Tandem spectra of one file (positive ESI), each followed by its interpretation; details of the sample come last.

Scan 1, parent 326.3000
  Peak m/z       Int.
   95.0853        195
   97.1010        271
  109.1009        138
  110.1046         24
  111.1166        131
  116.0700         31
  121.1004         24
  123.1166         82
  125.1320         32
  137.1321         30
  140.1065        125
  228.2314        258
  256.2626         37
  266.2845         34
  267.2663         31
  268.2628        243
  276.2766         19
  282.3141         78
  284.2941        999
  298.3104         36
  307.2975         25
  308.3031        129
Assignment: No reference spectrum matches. No formula scored well. Fragments with one fitting formula: 123.1166 C9H15+, 111.1166 C8H15+, 109.1009 C8H13+, 97.1010 C7H13+, 95.0853 C7H11+. It comes off at 34.8 min.

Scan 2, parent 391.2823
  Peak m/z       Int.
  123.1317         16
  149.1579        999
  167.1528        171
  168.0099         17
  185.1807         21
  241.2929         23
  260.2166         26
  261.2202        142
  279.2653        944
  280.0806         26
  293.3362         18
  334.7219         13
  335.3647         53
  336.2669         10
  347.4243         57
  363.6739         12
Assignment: Tentative composition C24H39O4+. This scan alone may not settle the call. Some main peaks are unassigned, so the spectrum may be mixed. It comes off at 34.8 min.

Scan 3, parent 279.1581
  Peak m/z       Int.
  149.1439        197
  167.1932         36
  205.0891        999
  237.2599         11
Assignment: Tentative composition C16H23O4+. Some main peaks are unassigned, so the spectrum may be mixed. It comes off at 35.0 min.

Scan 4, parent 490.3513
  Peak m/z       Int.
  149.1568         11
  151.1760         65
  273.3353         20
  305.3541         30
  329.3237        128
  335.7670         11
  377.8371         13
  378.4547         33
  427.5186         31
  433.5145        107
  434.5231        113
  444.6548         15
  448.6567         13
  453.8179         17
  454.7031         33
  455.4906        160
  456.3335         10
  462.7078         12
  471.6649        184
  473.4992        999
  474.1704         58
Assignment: Tentative composition C29H48NO5+. This scan alone may not settle the call. Some main peaks are unassigned, so the spectrum may be mixed. It comes off at 35.1 min.

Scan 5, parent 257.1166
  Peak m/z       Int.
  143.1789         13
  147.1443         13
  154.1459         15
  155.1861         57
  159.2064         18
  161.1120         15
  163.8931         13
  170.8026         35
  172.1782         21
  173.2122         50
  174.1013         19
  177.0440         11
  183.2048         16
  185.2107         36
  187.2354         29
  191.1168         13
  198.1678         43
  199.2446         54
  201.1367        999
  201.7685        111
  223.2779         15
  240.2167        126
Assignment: Tentative composition C16H17O3+. This scan alone may not settle the call. Some main peaks are unassigned, so the spectrum may be mixed. It comes off at 35.2 min.

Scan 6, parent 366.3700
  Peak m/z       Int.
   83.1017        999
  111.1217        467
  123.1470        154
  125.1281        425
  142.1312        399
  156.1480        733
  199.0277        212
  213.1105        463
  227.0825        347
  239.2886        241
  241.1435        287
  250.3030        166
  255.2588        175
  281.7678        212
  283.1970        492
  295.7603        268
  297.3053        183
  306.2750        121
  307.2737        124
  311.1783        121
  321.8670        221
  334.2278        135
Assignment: Tentative composition C24H48NO+. This scan alone may not settle the call. Some main peaks are unassigned, so the spectrum may be mixed. It comes off at 35.3 min.

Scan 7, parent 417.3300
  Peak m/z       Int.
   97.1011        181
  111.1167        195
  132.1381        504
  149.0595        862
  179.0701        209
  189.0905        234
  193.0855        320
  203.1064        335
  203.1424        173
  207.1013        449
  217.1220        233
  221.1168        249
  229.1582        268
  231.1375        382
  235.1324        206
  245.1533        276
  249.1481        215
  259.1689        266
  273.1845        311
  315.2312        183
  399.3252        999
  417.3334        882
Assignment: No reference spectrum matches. No formula scored well. Fragments with one fitting formula: 132.1381 C7H18NO+, 111.1167 C8H15+, 97.1011 C7H13+. It comes off at 35.4 min.

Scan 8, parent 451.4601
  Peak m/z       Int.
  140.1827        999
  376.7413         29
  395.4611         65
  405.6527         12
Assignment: Tentative composition C29H59N2O+. This scan alone may not settle the call. Some main peaks are unassigned, so the spectrum may be mixed. It comes off at 35.5 min.

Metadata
Organism: Homo sapiens
MS platform: LTQ Orbitrap Velos
Study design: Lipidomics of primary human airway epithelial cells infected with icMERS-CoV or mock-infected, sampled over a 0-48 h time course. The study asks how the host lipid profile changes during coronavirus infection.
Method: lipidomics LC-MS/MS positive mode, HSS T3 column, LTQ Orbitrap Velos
Material: primary human airway epithelial cells
Treatment: mock infection
Time: 0 h
Study: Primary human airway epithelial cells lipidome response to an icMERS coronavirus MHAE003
